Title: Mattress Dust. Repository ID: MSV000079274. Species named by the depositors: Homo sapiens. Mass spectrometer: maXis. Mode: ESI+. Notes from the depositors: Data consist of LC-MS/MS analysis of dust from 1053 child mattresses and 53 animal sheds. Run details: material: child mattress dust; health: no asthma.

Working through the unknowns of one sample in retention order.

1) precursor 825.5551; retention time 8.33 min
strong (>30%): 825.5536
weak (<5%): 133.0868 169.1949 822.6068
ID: Tentative composition C40H82NaO15+. Another ion of the same compound would help confirm this. (p = 0.72).
Peak assignments: 825.5536 = C40H82NaO15+ (precursor); 169.1949 = C12H25+

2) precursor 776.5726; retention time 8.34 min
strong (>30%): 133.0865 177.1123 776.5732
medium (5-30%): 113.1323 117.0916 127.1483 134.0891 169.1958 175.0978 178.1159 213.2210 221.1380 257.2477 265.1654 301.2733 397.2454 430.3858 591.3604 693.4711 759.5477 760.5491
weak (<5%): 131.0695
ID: [M+NH4]+ of C38H78O14; a weak lead is CCCCCCCCCCCCOCCOCCOCCOCCOCCOCCOCCOCCOCCOCCOCCOCCOCCO or something close to it. Likely class: Organooxygen compounds. (p = 0.51).
Candidates for C38H78O14 [M+NH4]+, with the chance of each: 0.37 CCCCCCCCCCCCOCCOCCOCCOCCOCCOCCOCCOCCOCCOCCOCCOCCOCCO; 0.63 something else
Peak assignments: 776.5732 = C38H82NO14+ (precursor); 760.5491 = C37H78NO14+; 759.5477 = C38H79O14+; 591.3604 = C26H55O14+; 397.2454 = C18H37O9+; 301.2733 = C18H37O3+; 265.1654 = C12H25O6+; 257.2477 = C16H33O2+; 221.1380 = C10H21O5+; 213.2210 = C14H29O+; 175.0978 = C8H15O4+; 169.1958 = C12H25+; 131.0695 = C6H11O3+; 127.1483 = C9H19+; 117.0916 = C6H13O2+; 113.1323 = C8H17+

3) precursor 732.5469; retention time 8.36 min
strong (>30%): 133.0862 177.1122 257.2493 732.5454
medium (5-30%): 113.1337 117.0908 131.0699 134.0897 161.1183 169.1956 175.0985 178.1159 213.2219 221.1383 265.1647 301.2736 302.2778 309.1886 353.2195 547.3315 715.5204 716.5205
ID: [M+NH4]+ of C36H74O13; probably CCCCCCCCCCCCOCCOCCOCCOCCOCCOCCOCCOCCOCCOCCOCCOCCO or a near isomer. Likely class: Organooxygen compounds. (p = 0.75).
Candidates for C36H74O13 [M+NH4]+, with the chance of each: 0.75 CCCCCCCCCCCCOCCOCCOCCOCCOCCOCCOCCOCCOCCOCCOCCOCCO; 0.25 something else
Peak assignments: 732.5454 = C36H78NO13+ (precursor); 716.5205 = C35H74NO13+; 715.5204 = C36H75O13+; 547.3315 = C24H51O13+; 309.1886 = C14H29O7+; 301.2736 = C18H37O3+; 265.1647 = C12H25O6+; 257.2493 = C16H33O2+; 221.1383 = C10H21O5+; 213.2219 = C14H29O+; 169.1956 = C12H25+; 161.1183 = C8H17O3+; 131.0699 = C6H11O3+; 117.0908 = C6H13O2+; 113.1337 = C8H17+

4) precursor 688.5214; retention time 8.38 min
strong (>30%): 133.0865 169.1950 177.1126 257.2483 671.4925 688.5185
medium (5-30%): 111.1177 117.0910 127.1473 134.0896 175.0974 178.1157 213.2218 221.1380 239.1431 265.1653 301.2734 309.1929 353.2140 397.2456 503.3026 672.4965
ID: [M+NH4]+ of C34H70O12; a weak lead is CCCCCCCCCCCCOCCOCCOCCOCCOCCOCCOCCOCCOCCOCCOCCO or something close to it. Likely class: Organooxygen compounds. (p = 0.51).
Candidates for C34H70O12 [M+NH4]+, with the chance of each: 0.41 CCCCCCCCCCCCOCCOCCOCCOCCOCCOCCOCCOCCOCCOCCOCCO; 0.59 something else
Peak assignments: 688.5185 = C34H74NO12+ (precursor); 671.4925 = C34H71O12+; 503.3026 = C22H47O12+; 301.2734 = C18H37O3+; 265.1653 = C12H25O6+; 257.2483 = C16H33O2+; 239.1431 = C17H19O+; 221.1380 = C10H21O5+; 213.2218 = C14H29O+; 175.0974 = C8H15O4+; 169.1950 = C12H25+; 127.1473 = C9H19+; 117.0910 = C6H13O2+; 111.1177 = C8H15+

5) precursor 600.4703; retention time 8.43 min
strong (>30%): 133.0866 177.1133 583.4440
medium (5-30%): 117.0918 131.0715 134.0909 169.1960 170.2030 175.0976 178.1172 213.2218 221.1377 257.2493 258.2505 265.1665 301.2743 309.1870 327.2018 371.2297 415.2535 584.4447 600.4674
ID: [M+NH4]+ of C30H62O10; a weak lead is Polidocanol, CCCCCCCCCCCCOCCOCCOCCOCCOCCOCCOCCOCCOCCO or something close to it. Likely class: Organooxygen compounds. (p = 0.58).
Candidates for C30H62O10 [M+NH4]+, with the chance of each: 0.58 Polidocanol, CCCCCCCCCCCCOCCOCCOCCOCCOCCOCCOCCOCCOCCO; 0.42 something else
Peak assignments: 600.4674 = C30H66NO10+ (precursor); 583.4440 = C30H63O10+; 415.2535 = C18H39O10+; 371.2297 = C16H35O9+; 327.2018 = C14H31O8+; 301.2743 = C18H37O3+; 265.1665 = C12H25O6+; 257.2493 = C16H33O2+; 221.1377 = C10H21O5+; 213.2218 = C14H29O+; 175.0976 = C8H15O4+; 169.1960 = C12H25+; 131.0715 = C6H11O3+; 117.0918 = C6H13O2+

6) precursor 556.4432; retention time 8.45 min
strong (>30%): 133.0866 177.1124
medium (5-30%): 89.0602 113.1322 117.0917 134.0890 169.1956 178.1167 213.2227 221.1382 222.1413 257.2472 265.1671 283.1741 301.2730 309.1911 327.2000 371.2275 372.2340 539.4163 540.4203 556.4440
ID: [M+NH4]+ of C28H58O9; a weak lead is Octaethylene glycol monododecyl ether, CCCCCCCCCCCCOCCOCCOCCOCCOCCOCCOCCOCCO or something close to it. Likely class: Organooxygen compounds. (p = 0.60).
Candidates for C28H58O9 [M+NH4]+, with the chance of each: 0.60 Octaethylene glycol monododecyl ether, CCCCCCCCCCCCOCCOCCOCCOCCOCCOCCOCCOCCO; 0.40 something else
Peak assignments: 556.4440 = C28H62NO9+ (precursor); 539.4163 = C28H59O9+; 371.2275 = C16H35O9+; 327.2000 = C14H31O8+; 301.2730 = C18H37O3+; 283.1741 = C12H27O7+; 257.2472 = C16H33O2+; 221.1382 = C10H21O5+; 213.2227 = C14H29O+; 169.1956 = C12H25+; 117.0917 = C6H13O2+; 113.1322 = C8H17+; 89.0602 = C4H9O2+

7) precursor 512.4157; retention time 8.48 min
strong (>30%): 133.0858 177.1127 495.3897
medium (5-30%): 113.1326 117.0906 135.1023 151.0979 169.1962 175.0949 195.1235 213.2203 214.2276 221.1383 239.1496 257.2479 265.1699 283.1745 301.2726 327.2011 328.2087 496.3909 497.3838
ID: [M+NH4]+ of C26H54O8; a weak lead is Dodecylheptaglycol, CCCCCCCCCCCCOCCOCCOCCOCCOCCOCCOCCO or something close to it. Likely class: Organooxygen compounds. (p = 0.64).
Candidates for C26H54O8 [M+NH4]+, with the chance of each: 0.64 Dodecylheptaglycol, CCCCCCCCCCCCOCCOCCOCCOCCOCCOCCOCCO; 0.36 something else
Peak assignments: 495.3897 = C26H55O8+; 327.2011 = C14H31O8+; 283.1745 = C12H27O7+; 257.2479 = C16H33O2+; 239.1496 = C10H23O6+; 221.1383 = C10H21O5+; 213.2203 = C14H29O+; 195.1235 = C8H19O5+; 175.0949 = C8H15O4+; 169.1962 = C12H25+; 151.0979 = C6H15O4+; 135.1023 = C6H15O3+; 117.0906 = C6H13O2+; 113.1326 = C8H17+

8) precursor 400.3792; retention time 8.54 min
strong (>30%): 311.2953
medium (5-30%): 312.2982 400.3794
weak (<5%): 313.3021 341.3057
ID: [M]+ of C24H50NO3; a weak lead is 2-hydroxyethyl-dimethyl-(2-octadecanoyloxyethyl)azanium, CCCCCCCCCCCCCCCCCC(=O)OCC[N+](C)(C)CCO or something close to it. (p = 0.59).
Candidates for C24H50NO3 [M]+, with the chance of each: 0.59 2-hydroxyethyl-dimethyl-(2-octadecanoyloxyethyl)azanium, CCCCCCCCCCCCCCCCCC(=O)OCC[N+](C)(C)CCO; 0.41 something else
Peak assignments: 400.3794 = C24H50NO3+ (precursor); 341.3057 = C21H41O3+; 311.2953 = C20H39O2+

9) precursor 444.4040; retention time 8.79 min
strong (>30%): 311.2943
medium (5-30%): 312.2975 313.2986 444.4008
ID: Tentative composition C26H54NO4+. (p = 0.68).
Candidates for C26H54NO4 [M]+, with the chance of each: 0.11 CCCCCCCCCCCCCCCCCC(=O)OCC[N+](C)(C)CCOCCO (in silico); 0.89 something else
Peak assignments: 444.4008 = C26H54NO4+ (precursor); 311.2943 = C20H39O2+

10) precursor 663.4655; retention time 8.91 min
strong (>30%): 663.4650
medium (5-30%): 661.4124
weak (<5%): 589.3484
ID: Tentative composition C33H68NaO11+. Another ion of the same compound would help confirm this.

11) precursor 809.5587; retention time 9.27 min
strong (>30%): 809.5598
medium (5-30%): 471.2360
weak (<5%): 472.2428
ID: Tentative composition C40H82NaO14+. Another ion of the same compound would help confirm this.

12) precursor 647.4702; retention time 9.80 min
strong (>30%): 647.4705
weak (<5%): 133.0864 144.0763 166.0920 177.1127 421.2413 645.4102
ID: Ion C33H68NaO10+, likely [M+Na]+ of C33H68O10; structure open. A better scan would help confirm this. (p = 0.72).
Candidates for C33H68O10 [M+Na]+, with the chance of each: 0.17 CCCCCCCCCCCCCCCOCCOCCOCCOCCOCCOCCOCCOCCOCCO; 0.07 CCCCCCCCCCCCOCC(C)OCC(C)OCC(C)OCCOCCOCCOCCOCCOCCO; 0.06 CCCCCCCCCCCCCOCCOCCOCCOCCOCCOCCOCCOCCOCCOCC; 0.70 something else
Peak assignments: 647.4705 = C33H68NaO10+ (precursor); 421.2413 = C18H38NaO9+

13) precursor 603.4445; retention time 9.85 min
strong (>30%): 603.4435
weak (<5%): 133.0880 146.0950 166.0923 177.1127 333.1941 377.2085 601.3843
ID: Tentative composition C31H64NaO9+. A better scan would help confirm this.

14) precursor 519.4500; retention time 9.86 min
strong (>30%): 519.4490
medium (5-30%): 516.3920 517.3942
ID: The ion is C30H60N2NaO3+. Another ion of the same compound would help confirm this.

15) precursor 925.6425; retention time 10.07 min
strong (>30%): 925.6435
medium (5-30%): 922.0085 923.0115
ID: The ion is C46H94NaO16+. Another ion of the same compound would help confirm this.
